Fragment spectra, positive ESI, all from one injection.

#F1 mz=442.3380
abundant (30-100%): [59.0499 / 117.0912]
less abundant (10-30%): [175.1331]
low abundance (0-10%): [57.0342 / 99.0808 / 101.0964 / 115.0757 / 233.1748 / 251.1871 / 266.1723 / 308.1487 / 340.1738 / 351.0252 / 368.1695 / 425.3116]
Likely PPG (7), CC(O)COC(C)COC(C)COC(C)COC(C)COC(C)COC(C)CO (C21H44O8, [M+NH4]+). Likely class: Organooxygen compounds. (p = 0.86). It comes off at 6.3 min.
Ranked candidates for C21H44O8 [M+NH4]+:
PPG (7), CC(O)COC(C)COC(C)COC(C)COC(C)COC(C)COC(C)CO (86%)
CC(O)COCC(C)OCC(C)OCC(C)OCC(C)OCC(C)OCC(C)O (3%)
other (11%)
Assigned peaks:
233.1748 C12H25O4+
175.1331 C9H19O3+
117.0912 C6H13O2+
115.0757 C6H11O2+
99.0808 C6H11O+
59.0499 C3H7O+
57.0342 C3H5O+

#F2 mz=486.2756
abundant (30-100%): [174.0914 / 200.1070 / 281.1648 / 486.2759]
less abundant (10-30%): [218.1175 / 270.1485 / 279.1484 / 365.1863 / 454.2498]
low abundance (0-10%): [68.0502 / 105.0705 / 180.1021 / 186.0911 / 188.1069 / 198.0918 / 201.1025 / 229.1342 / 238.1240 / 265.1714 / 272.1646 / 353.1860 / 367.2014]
Ion C30H36N3O3+, likely [M+H]+ of C30H35N3O3; structure open. (p = 0.84). It comes off at 6.3 min.
Assigned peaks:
486.2759 C30H36N3O3+ (precursor)
454.2498 C29H32N3O2+ (loss of CH4O)
365.1863 C22H25N2O3+ (loss of C8H11N)
281.1648 C18H21N2O+
272.1646 C17H22NO2+
270.1485 C17H20NO2+
229.1342 C14H17N2O+
218.1175 C13H16NO2+
200.1070 C13H14NO+
180.1021 C10H14NO2+
174.0914 C11H12NO+

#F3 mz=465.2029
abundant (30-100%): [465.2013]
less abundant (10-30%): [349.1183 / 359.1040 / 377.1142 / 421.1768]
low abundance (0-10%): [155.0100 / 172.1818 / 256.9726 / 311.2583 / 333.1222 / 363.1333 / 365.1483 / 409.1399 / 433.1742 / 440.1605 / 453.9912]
Ion C26H29N2O6+, likely [M+H]+ of C26H28N2O6; structure open. This scan alone may not settle the call. (p = 0.73). It comes off at 6.5 min.
Assigned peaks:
465.2013 C26H29N2O6+ (precursor)
421.1768 C24H25N2O5+ (loss of C2H4O)
409.1399 C22H21N2O6+ (loss of C4H8)
377.1142 C21H17N2O5+ (loss of C5H12O)
363.1333 C21H19N2O4+ (loss of C5H10O2)
349.1183 C20H17N2O4+ (loss of C6H12O2)

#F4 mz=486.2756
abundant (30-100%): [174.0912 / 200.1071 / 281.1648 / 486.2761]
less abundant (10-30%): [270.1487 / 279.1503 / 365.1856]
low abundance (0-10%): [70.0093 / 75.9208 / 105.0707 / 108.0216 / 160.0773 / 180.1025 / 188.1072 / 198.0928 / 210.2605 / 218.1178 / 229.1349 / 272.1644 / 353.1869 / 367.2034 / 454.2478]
Ion C30H36N3O3+, likely [M+H]+ of C30H35N3O3; structure open. (p = 0.84). It comes off at 6.4 min.
Assigned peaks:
486.2761 C30H36N3O3+ (precursor)
365.1856 C22H25N2O3+ (loss of C8H11N)
281.1648 C18H21N2O+
279.1503 C18H19N2O+
270.1487 C17H20NO2+
218.1178 C13H16NO2+
200.1071 C13H14NO+
174.0912 C11H12NO+

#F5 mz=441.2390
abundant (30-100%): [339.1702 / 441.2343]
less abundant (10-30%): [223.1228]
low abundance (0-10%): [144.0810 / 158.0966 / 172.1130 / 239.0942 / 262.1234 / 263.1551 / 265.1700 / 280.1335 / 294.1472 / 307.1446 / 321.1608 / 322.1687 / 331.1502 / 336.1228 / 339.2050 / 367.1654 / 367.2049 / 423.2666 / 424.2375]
Ranked ion formulas (unconfirmed): C25H33N2O5+, score 0.72. Top candidate: [M+H]+ of C25H32N2O5. Assuming C25H33N2O5+: fragment formulas: 367.1654 C21H23N2O4+, 339.1702 C20H23N2O3+, 307.1446 C19H19N2O2+, 265.1700 C18H21N2+, 263.1551 C18H19N2+, 223.1228 C15H15N2+, 158.0966 C11H12N+. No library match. It comes off at 6.2 min.

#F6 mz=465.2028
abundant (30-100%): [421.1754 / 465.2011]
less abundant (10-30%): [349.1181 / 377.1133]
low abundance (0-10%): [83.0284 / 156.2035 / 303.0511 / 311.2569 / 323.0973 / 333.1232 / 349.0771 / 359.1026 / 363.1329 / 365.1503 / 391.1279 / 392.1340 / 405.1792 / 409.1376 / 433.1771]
Ion C26H29N2O6+, likely [M+H]+ of C26H28N2O6; structure open. This scan alone may not settle the call. (p = 0.74). It comes off at 6.5 min.
Assigned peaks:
465.2011 C26H29N2O6+ (precursor)
433.1771 C25H25N2O5+ (loss of CH4O)
421.1754 C24H25N2O5+ (loss of C2H4O)
377.1133 C21H17N2O5+ (loss of C5H12O)
365.1503 C21H21N2O4+ (loss of C5H8O2)
349.1181 C20H17N2O4+ (loss of C6H12O2)
333.1232 C20H17N2O3+ (loss of C6H12O3)

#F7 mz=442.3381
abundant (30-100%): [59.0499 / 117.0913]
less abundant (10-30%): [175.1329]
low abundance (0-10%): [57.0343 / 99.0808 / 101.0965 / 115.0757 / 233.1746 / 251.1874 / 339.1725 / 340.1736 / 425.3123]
Likely PPG (7), CC(O)COC(C)COC(C)COC(C)COC(C)COC(C)COC(C)CO (C21H44O8, [M+NH4]+). Likely class: Organooxygen compounds. (p = 0.86). It comes off at 6.2 min.
Ranked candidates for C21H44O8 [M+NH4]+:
PPG (7), CC(O)COC(C)COC(C)COC(C)COC(C)COC(C)COC(C)CO (86%)
CC(O)COCC(C)OCC(C)OCC(C)OCC(C)OCC(C)OCC(C)O (3%)
other (11%)
Assigned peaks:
425.3123 C21H45O8+ (loss of NH3)
233.1746 C12H25O4+
175.1329 C9H19O3+
117.0913 C6H13O2+
115.0757 C6H11O2+
59.0499 C3H7O+
57.0343 C3H5O+

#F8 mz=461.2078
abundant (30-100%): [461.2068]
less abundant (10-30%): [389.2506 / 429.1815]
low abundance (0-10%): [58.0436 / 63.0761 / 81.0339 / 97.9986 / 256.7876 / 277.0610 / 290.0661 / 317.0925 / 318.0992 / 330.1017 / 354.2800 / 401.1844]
Ion formula probably C27H29N2O5+. (p = 0.71). It comes off at 6.3 min.
Assigned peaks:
461.2068 C27H29N2O5+ (precursor)
429.1815 C26H25N2O4+ (loss of CH4O)
317.0925 C19H13N2O3+ (loss of C8H16O2)
277.0610 C16H9N2O3+ (loss of C11H20O2)

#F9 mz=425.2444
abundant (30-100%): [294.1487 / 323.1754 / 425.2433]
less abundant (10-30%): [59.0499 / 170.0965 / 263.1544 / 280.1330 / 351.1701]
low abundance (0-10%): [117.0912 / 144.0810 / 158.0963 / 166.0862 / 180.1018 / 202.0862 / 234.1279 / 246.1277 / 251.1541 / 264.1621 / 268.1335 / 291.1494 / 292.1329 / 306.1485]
Ion C25H33N2O4+, likely [M+H]+ of C25H32N2O4; structure open. (p = 0.81). It comes off at 6.2 min.
Assigned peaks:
425.2433 C25H33N2O4+ (precursor)
351.1701 C21H23N2O3+ (loss of C4H10O)
323.1754 C20H23N2O2+ (loss of C5H10O2)
306.1485 C20H20NO2+ (loss of C5H13NO2)
294.1487 C19H20NO2+ (loss of C6H13NO2)
291.1494 C19H19N2O+ (loss of C6H14O3)
280.1330 C18H18NO2+ (loss of C7H15NO2)
263.1544 C18H19N2+ (loss of C7H14O4)
170.0965 C12H12N+
166.0862 C9H12NO2+
59.0499 C3H7O+

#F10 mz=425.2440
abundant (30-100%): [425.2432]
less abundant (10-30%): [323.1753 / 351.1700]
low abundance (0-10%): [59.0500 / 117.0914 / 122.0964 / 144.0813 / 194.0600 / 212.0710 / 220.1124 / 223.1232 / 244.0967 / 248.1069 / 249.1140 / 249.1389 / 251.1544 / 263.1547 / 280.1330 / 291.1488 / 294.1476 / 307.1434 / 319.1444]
Ion C25H33N2O4+, likely [M+H]+ of C25H32N2O4; structure open. (p = 0.83). It comes off at 6.3 min.
Assigned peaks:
425.2432 C25H33N2O4+ (precursor)
351.1700 C21H23N2O3+ (loss of C4H10O)
323.1753 C20H23N2O2+ (loss of C5H10O2)
307.1434 C19H19N2O2+ (loss of C6H14O2)
291.1488 C19H19N2O+ (loss of C6H14O3)
280.1330 C18H18NO2+ (loss of C7H15NO2)
263.1547 C18H19N2+ (loss of C7H14O4)
251.1544 C17H19N2+ (loss of C8H14O4)
249.1389 C17H17N2+ (loss of C8H16O4)
248.1069 C17H14NO+ (loss of C8H19NO3)
244.0967 C14H14NO3+ (loss of C11H19NO)
223.1232 C15H15N2+
220.1124 C16H14N+
212.0710 C13H10NO2+
194.0600 C13H8NO+
144.0813 C10H10N+
122.0964 C8H12N+
117.0914 C6H13O2+
59.0500 C3H7O+

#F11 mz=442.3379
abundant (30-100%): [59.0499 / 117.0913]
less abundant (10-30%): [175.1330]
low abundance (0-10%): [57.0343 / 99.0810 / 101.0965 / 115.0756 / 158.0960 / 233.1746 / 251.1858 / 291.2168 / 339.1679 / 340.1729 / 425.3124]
Likely PPG (7), CC(O)COC(C)COC(C)COC(C)COC(C)COC(C)COC(C)CO (C21H44O8, [M+NH4]+). Likely class: Organooxygen compounds. (p = 0.86). It comes off at 6.3 min.
Ranked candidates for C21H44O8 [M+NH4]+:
PPG (7), CC(O)COC(C)COC(C)COC(C)COC(C)COC(C)COC(C)CO (86%)
CC(O)COCC(C)OCC(C)OCC(C)OCC(C)OCC(C)OCC(C)O (3%)
other (11%)
Assigned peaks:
425.3124 C21H45O8+ (loss of NH3)
233.1746 C12H25O4+
175.1330 C9H19O3+
117.0913 C6H13O2+
115.0756 C6H11O2+
59.0499 C3H7O+
57.0343 C3H5O+

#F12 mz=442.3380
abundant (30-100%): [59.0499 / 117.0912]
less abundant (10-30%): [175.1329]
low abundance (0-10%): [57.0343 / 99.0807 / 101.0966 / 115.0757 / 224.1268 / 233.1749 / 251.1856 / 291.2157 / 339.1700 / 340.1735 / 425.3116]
Likely PPG (7), CC(O)COC(C)COC(C)COC(C)COC(C)COC(C)COC(C)CO (C21H44O8, [M+NH4]+). Likely class: Organooxygen compounds. (p = 0.86). It comes off at 6.2 min.
Ranked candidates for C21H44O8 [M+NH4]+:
PPG (7), CC(O)COC(C)COC(C)COC(C)COC(C)COC(C)COC(C)CO (86%)
CC(O)COCC(C)OCC(C)OCC(C)OCC(C)OCC(C)OCC(C)O (3%)
other (11%)
Assigned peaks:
425.3116 C21H45O8+ (loss of NH3)
233.1749 C12H25O4+
175.1329 C9H19O3+
117.0912 C6H13O2+
115.0757 C6H11O2+
59.0499 C3H7O+
57.0343 C3H5O+

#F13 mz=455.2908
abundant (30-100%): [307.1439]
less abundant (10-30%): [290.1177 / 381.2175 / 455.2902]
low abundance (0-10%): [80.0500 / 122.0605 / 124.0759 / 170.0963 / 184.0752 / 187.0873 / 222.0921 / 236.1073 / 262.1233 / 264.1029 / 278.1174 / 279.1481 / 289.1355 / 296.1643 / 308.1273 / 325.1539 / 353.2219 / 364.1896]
Ion formula probably C27H39N2O4+. Some main peaks are unassigned, so the spectrum may be mixed. It comes off at 6.4 min.

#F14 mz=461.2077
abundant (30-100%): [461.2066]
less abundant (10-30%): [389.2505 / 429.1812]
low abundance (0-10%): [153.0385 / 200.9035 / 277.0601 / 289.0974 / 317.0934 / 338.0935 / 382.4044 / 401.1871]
Ion formula probably C27H29N2O5+. (p = 0.71). It comes off at 6.3 min.
Assigned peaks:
461.2066 C27H29N2O5+ (precursor)
429.1812 C26H25N2O4+ (loss of CH4O)
401.1871 C25H25N2O3+ (loss of C2H4O2)
317.0934 C19H13N2O3+ (loss of C8H16O2)
289.0974 C18H13N2O2+ (loss of C9H16O3)
277.0601 C16H9N2O3+ (loss of C11H20O2)

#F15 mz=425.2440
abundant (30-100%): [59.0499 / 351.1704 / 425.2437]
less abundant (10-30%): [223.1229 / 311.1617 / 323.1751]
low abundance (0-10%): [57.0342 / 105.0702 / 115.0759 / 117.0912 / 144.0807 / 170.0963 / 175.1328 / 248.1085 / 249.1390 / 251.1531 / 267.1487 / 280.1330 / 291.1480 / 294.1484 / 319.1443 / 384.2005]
Ion formula probably C25H33N2O4+. (p = 0.81). It comes off at 6.3 min.
Assigned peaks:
425.2437 C25H33N2O4+ (precursor)
351.1704 C21H23N2O3+ (loss of C4H10O)
323.1751 C20H23N2O2+ (loss of C5H10O2)
280.1330 C18H18NO2+ (loss of C7H15NO2)
267.1487 C17H19N2O+ (loss of C8H14O3)
249.1390 C17H17N2+ (loss of C8H16O4)
223.1229 C15H15N2+
175.1328 C9H19O3+
170.0963 C12H12N+
144.0807 C10H10N+
117.0912 C6H13O2+
105.0702 C8H9+
59.0499 C3H7O+
57.0342 C3H5O+

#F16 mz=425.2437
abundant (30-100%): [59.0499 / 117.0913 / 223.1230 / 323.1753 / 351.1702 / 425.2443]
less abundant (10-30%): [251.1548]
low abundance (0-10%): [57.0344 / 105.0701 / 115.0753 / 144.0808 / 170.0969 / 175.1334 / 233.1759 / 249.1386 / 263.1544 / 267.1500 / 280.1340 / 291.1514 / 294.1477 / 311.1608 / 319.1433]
Ion formula probably C25H33N2O4+. (p = 0.81). It comes off at 6.2 min.
Assigned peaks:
425.2443 C25H33N2O4+ (precursor)
351.1702 C21H23N2O3+ (loss of C4H10O)
323.1753 C20H23N2O2+ (loss of C5H10O2)
280.1340 C18H18NO2+ (loss of C7H15NO2)
251.1548 C17H19N2+ (loss of C8H14O4)
249.1386 C17H17N2+ (loss of C8H16O4)
223.1230 C15H15N2+
175.1334 C9H19O3+
170.0969 C12H12N+
144.0808 C10H10N+
117.0913 C6H13O2+
105.0701 C8H9+
59.0499 C3H7O+
57.0344 C3H5O+

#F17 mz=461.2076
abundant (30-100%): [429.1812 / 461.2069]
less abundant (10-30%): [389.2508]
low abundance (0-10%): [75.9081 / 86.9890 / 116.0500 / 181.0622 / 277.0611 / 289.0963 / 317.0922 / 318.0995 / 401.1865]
Ion formula probably C27H29N2O5+. (p = 0.71). It comes off at 6.3 min.
Assigned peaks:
461.2069 C27H29N2O5+ (precursor)
429.1812 C26H25N2O4+ (loss of CH4O)
401.1865 C25H25N2O3+ (loss of C2H4O2)
317.0922 C19H13N2O3+ (loss of C8H16O2)
277.0611 C16H9N2O3+ (loss of C11H20O2)

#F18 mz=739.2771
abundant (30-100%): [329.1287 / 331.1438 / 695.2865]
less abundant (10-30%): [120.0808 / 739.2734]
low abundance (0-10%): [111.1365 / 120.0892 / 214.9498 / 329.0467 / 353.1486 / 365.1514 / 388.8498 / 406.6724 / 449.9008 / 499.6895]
Mass differences fit CO2 to 695.2865. By mass alone: 120.0808 C8H10N+. Formula: undetermined. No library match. It comes off at 6.2 min.

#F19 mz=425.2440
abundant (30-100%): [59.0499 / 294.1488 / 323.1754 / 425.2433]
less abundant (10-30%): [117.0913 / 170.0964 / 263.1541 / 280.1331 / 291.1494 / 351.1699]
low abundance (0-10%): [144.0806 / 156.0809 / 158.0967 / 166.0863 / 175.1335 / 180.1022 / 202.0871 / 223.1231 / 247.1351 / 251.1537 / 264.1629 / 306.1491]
Ion C25H33N2O4+, likely [M+H]+ of C25H32N2O4; structure open. (p = 0.80). It comes off at 6.2 min.
Assigned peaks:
425.2433 C25H33N2O4+ (precursor)
351.1699 C21H23N2O3+ (loss of C4H10O)
323.1754 C20H23N2O2+ (loss of C5H10O2)
294.1488 C19H20NO2+ (loss of C6H13NO2)
291.1494 C19H19N2O+ (loss of C6H14O3)
280.1331 C18H18NO2+ (loss of C7H15NO2)
263.1541 C18H19N2+ (loss of C7H14O4)
170.0964 C12H12N+
166.0863 C9H12NO2+
117.0913 C6H13O2+
59.0499 C3H7O+

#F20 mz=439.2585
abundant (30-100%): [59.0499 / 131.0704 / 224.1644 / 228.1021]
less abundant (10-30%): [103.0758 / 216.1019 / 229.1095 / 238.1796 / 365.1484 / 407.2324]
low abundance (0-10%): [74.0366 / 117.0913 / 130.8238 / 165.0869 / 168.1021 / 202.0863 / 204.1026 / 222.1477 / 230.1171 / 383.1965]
Mass differences fit CH4O to 407.2324. By mass alone: 168.1021 C9H14NO2+, 131.0704 C6H11O3+, 117.0913 C6H13O2+, 103.0758 C5H11O2+. Formula: undetermined. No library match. It comes off at 6.3 min.

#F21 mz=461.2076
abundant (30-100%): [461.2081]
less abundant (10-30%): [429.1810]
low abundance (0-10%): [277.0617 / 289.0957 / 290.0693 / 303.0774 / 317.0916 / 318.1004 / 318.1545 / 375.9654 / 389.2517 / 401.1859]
Ion formula probably C27H29N2O5+. (p = 0.71). It comes off at 6.4 min.
Assigned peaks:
461.2081 C27H29N2O5+ (precursor)
429.1810 C26H25N2O4+ (loss of CH4O)
401.1859 C25H25N2O3+ (loss of C2H4O2)
317.0916 C19H13N2O3+ (loss of C8H16O2)
277.0617 C16H9N2O3+ (loss of C11H20O2)

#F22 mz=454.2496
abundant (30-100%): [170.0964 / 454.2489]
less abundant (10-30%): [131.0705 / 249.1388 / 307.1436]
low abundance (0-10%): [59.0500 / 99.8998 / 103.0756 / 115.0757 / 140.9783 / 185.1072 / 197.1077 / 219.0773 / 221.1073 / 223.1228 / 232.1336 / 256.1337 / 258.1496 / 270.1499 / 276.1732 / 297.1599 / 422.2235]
Mass differences fit CH4O to 422.2235. By mass alone: 170.0964 C12H12N+, 131.0705 C6H11O3+, 115.0757 C6H11O2+, 103.0756 C5H11O2+. Formula: undetermined. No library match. It comes off at 6.5 min.

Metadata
Source: Hedera canariensis
MS platform: Orbitrap Fusion
Setting: botanical garden, adult live plants
Material: leaf
Study: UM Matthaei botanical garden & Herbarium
Tags: Plant peptides
MassIVE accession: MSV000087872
